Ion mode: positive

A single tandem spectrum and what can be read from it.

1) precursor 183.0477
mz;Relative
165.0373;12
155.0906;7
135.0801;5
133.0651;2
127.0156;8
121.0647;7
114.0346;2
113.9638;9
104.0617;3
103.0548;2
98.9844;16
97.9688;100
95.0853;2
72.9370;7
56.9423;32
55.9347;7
Mass differences fit H2O to 165.0373. Small ions: 121.0647 C8H9O+. Formula: undetermined. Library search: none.
